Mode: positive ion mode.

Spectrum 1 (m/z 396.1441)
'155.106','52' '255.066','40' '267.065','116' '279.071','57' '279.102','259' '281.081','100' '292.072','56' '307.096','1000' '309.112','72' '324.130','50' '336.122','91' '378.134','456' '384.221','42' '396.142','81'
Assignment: Composition C22H22NO6+; not identified further. RT = 8.9 min

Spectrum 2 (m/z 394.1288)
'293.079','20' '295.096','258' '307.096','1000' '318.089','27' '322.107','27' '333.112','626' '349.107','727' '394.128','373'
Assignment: Mass differences fit CH3NO to 349.107. Tentative composition C22H20NO6+. (p = 0.60). RT = 8.9 min

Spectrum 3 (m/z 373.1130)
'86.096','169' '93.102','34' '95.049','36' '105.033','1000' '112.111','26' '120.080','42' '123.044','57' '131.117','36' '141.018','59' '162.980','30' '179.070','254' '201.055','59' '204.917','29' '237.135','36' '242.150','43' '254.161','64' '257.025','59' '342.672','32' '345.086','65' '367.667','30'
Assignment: By mass alone: 141.018 C6H5O4+, 86.096 C5H12N+. Often a marker: 86.096 (leucine or isoleucine immonium); isomers are possible. No formula scored well. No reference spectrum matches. RT = 8.7 min

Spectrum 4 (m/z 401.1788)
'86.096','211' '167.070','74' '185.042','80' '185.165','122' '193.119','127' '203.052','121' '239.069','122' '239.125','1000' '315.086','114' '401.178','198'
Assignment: Mass differences fit C6H10O5 to 239.125. By mass alone: 167.070 C9H11O3+, 86.096 C5H12N+. Often a marker: 86.096 (leucine or isoleucine immonium); isomers are possible. No formula scored well. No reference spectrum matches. RT = 8.9 min

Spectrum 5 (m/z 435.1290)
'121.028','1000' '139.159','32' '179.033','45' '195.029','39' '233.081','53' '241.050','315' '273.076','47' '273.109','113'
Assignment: Ion C21H23O10+, likely [M+H]+ of C21H22O10; structure open. (p = 0.76). RT = 8.9 min

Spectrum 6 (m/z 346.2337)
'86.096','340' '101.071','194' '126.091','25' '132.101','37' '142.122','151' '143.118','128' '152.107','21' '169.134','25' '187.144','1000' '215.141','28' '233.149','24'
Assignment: [M+H]+ of C16H31N3O5; a weak lead is Thr-Leu-Ile, CCC(C)C(NC(=O)C(CC(C)C)NC(=O)C(N)C(C)O)C(=O)O or something close to it. Class: Polypeptides. (p = 0.51). RT = 8.7 min.
Chance of each structure for C16H31N3O5 [M+H]+: 10% Thr-Ile-Leu, CCC(C)C(NC(=O)C(N)C(C)O)C(=O)NC(CC(C)C)C(=O)O | 8% Thr-Ile-Ile, CCC(C)C(NC(=O)C(NC(=O)C(N)C(C)O)C(C)CC)C(=O)O | 5% Thr-Leu-Ile, CCC(C)C(NC(=O)C(CC(C)C)NC(=O)C(N)C(C)O)C(=O)O | 4% Thr-Leu-Leu, CC(C)CC(NC(=O)C(CC(C)C)NC(=O)C(N)C(C)O)C(=O)O | 73% not listed

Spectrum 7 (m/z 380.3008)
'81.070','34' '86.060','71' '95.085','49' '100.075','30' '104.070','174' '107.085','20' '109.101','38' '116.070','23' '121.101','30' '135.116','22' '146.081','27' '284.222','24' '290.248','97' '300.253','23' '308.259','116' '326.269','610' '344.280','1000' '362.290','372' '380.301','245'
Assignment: Ion C19H42NO6+, likely [M+H]+ of C19H41NO6; structure open. RT = 8.7 min

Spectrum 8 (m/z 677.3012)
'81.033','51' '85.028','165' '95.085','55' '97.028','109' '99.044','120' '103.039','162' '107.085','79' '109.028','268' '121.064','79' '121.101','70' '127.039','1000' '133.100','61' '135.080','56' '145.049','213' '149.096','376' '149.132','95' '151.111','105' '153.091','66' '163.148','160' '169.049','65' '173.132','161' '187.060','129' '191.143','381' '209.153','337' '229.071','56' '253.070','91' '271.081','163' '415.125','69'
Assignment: Ion C31H49O16+, likely [M+H]+ of C31H48O16; structure open. (p = 0.80). RT = 8.7 min

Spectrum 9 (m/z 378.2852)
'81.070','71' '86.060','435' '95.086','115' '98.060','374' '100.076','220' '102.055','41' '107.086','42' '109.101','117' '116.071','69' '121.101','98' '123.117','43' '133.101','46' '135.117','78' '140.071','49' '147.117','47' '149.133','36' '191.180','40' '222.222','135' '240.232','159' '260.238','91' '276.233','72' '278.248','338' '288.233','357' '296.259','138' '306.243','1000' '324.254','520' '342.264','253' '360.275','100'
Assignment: Ion C19H40NO6+, likely [M+H]+ of C19H39NO6; structure open. RT = 8.9 min

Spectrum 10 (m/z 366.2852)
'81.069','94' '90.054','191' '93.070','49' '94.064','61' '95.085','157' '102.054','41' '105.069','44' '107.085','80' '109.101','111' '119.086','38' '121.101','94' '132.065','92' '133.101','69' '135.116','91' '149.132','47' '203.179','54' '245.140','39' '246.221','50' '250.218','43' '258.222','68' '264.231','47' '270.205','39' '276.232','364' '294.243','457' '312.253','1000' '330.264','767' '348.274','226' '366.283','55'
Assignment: Mass differences fit H2O to 348.274, 2 H2O to 330.264, 3 H2O to 312.253. Ion C18H40NO6+, likely [M+H]+ of C18H39NO6; structure open. RT = 8.7 min

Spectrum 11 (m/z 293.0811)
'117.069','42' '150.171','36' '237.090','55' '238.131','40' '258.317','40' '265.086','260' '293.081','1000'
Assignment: Mass differences fit CO to 265.086. Composition C18H13O4+; not identified further. RT = 8.9 min

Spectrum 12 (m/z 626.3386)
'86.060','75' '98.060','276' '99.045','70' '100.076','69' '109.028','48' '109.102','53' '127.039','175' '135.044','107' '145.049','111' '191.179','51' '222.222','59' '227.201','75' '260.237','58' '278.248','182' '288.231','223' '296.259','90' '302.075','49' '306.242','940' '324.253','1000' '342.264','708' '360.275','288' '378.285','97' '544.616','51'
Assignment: By mass alone: 145.049 C6H9O4+, 127.039 C6H7O3+, 98.060 C5H8NO+. No formula scored well. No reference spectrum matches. RT = 8.7 min

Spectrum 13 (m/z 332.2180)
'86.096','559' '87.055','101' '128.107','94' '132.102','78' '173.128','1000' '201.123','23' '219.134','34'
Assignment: [M+H]+ of C15H29N3O5; a weak lead is Ser-Ile-Leu, CCC(C)C(NC(=O)C(N)CO)C(=O)NC(CC(C)C)C(=O)O or something close to it. Class: Carboxylic acids and derivatives. (p = 0.51). RT = 8.7 min.
Chance of each structure for C15H29N3O5 [M+H]+: 16% Ser-Ile-Ile, CCC(C)C(NC(=O)C(NC(=O)C(N)CO)C(C)CC)C(=O)O | 10% Ser-Ile-Leu, CCC(C)C(NC(=O)C(N)CO)C(=O)NC(CC(C)C)C(=O)O | 4% Ser-Leu-Leu, CC(C)CC(NC(=O)C(CC(C)C)NC(=O)C(N)CO)C(=O)O | 4% Ser-Leu-Ile, CCC(C)C(NC(=O)C(CC(C)C)NC(=O)C(N)CO)C(=O)O | 66% not listed

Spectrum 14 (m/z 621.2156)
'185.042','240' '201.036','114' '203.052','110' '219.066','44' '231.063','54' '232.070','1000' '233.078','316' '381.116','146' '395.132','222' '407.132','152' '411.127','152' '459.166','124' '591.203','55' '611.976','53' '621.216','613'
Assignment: [M+Na]+ of C28H38O14; a weak lead is COc1cc(C(O)C(COC2OC(CO)C(O)C(O)C2O)Oc2c(OC)cc(C=CCO)cc2OC)cc(OC)c1O or something close to it. Class: Lignan glycosides. (p = 0.53). RT = 8.9 min.
Chance of each structure for C28H38O14 [M+Na]+: 14% COc1cc(C(O)C(COC2OC(CO)C(O)C(O)C2O)Oc2c(OC)cc(C=CCO)cc2OC)cc(OC)c1O | 86% not listed

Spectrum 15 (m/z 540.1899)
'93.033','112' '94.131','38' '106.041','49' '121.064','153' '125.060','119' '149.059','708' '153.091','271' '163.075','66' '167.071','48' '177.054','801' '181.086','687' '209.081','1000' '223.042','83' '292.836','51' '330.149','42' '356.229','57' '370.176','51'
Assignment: By mass alone: 153.091 C9H13O2+, 125.060 C7H9O2+, 121.064 C8H9O+. Tentative formulas, best first: C25H34NO10S+ (88% of fragment height). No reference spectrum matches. RT = 8.9 min

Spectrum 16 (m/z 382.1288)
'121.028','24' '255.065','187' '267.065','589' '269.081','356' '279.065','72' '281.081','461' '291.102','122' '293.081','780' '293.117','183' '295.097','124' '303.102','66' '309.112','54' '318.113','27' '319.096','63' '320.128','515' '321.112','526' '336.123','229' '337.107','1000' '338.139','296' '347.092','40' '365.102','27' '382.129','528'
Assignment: Composition C21H20NO6+; not identified further. RT = 8.9 min

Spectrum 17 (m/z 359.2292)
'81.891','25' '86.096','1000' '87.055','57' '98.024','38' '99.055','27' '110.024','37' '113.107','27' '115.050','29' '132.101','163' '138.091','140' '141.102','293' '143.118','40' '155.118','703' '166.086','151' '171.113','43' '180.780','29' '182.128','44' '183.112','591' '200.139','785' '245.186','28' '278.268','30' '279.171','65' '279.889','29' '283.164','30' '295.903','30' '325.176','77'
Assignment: [M+H]+ of C16H30N4O5; a weak lead is Asn-Leu-Ile, CCC(C)C(NC(=O)C(CC(C)C)NC(=O)C(N)CC(N)=O)C(=O)O or something close to it. Class: Polypeptides. (p = 0.52). RT = 8.7 min

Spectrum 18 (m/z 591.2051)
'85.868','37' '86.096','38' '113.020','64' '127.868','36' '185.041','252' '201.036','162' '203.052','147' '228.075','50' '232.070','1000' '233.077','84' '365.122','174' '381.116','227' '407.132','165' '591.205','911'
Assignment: Ion C27H36NaO13+, likely [M+Na]+ of C27H36O13; structure open. (p = 0.96). RT = 8.9 min.
Chance of each structure for C27H36O13 [M+Na]+: 11% Guaiacylglycerol beta-sinapyl ether 7-O-glucoside, COc1cc(C(OC2OC(CO)C(O)C(O)C2O)C(CO)Oc2c(OC)cc(C=CCO)cc2OC)ccc1O | 7% COc1cc(C(O)C(COC2OC(CO)C(O)C(O)C2O)Oc2c(OC)cc(C=CCO)cc2OC)ccc1O | 6% Citrusin B, COc1cc(C(O)C(CO)Oc2c(OC)cc(C=CCO)cc2OC)ccc1OC1OC(CO)C(O)C(O)C1O | 76% not listed

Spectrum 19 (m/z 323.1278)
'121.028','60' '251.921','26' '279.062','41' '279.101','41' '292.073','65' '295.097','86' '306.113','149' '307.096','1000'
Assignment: Composition C20H19O4+; not identified further. RT = 9.0 min

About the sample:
Source: Sorghum bicolor
MS platform: Orbitrap Fusion
This injection: method: HSS T3 reversed-phase LC, positive ESI, Orbitrap Fusion; material: root; strain: accession PI56
Data set: Sorghum Root Metabolomics
Accession: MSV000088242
